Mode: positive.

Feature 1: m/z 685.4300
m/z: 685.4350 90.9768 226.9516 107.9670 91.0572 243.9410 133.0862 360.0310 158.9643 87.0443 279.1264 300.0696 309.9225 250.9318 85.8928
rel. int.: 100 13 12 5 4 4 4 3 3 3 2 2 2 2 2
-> Small ions: 133.0862 C6H13O3+, 87.0443 C4H7O2+. Often a marker: 133.0862 (polyethylene glycol unit); isomers are possible. Eluted at 782 s.

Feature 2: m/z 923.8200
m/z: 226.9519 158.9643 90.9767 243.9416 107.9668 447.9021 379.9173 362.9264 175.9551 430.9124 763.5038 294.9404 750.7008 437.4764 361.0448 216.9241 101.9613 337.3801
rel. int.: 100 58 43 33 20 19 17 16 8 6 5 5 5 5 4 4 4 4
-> Probably not a sample metabolite as such: salt cluster ion, C12H12NO27Na14+. Eluted at 783 s.

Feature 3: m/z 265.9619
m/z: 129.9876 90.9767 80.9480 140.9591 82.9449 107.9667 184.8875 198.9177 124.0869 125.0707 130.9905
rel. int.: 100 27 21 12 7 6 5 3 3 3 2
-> Likely inorganic or metal-containing ion. Eluted at 783 s.

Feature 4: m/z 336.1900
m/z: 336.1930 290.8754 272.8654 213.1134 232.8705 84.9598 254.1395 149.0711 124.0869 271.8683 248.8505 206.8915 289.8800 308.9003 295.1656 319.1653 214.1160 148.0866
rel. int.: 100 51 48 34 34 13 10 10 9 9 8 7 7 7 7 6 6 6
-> Small ions: 148.0866 C8H10N3+. Eluted at 786 s.

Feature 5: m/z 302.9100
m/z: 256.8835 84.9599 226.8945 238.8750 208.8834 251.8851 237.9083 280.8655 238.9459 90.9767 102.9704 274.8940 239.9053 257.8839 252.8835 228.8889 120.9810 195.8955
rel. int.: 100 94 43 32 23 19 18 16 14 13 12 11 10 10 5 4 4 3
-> Likely inorganic or metal-containing ion. Eluted at 789 s.

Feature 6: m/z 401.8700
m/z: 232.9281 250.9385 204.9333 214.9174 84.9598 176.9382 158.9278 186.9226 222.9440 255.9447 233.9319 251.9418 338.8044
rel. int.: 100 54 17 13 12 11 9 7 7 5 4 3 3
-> Likely inorganic or metal-containing ion. Eluted at 790 s.

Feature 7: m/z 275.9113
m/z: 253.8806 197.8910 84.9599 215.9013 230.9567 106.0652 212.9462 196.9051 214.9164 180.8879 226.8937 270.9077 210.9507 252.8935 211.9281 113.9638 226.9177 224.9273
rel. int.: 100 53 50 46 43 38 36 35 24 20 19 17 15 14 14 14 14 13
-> Likely inorganic or metal-containing ion. Eluted at 791 s.

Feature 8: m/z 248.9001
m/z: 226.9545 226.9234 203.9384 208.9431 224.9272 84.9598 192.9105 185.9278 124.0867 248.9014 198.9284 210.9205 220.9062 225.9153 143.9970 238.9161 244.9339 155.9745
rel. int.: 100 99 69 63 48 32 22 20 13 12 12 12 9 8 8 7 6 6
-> Likely inorganic or metal-containing ion. Eluted at 792 s.

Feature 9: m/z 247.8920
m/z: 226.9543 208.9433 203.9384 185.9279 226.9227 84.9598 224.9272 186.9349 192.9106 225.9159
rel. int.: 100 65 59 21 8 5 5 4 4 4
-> Likely inorganic or metal-containing ion. Eluted at 815 s.

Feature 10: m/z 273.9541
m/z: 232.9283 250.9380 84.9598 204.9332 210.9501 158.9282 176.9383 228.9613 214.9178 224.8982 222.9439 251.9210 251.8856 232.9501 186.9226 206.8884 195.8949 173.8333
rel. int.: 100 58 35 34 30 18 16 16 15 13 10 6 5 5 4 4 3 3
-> Likely inorganic or metal-containing ion. Eluted at 819 s.

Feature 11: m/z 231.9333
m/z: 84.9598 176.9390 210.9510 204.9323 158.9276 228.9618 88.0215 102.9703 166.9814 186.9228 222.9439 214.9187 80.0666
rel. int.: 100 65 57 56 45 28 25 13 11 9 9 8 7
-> Likely inorganic or metal-containing ion. Eluted at 900 s.

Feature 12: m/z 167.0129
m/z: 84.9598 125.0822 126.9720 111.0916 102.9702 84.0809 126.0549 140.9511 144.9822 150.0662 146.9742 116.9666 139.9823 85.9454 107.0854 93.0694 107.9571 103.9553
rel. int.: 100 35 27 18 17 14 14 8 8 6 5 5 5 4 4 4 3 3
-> Likely inorganic or metal-containing ion. Eluted at 900 s.

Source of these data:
MS platform: Q Exactive
Run details: run type: blank; method: positive mode
Data set: Marine DOM Hawaii K-Bay Survey
MassIVE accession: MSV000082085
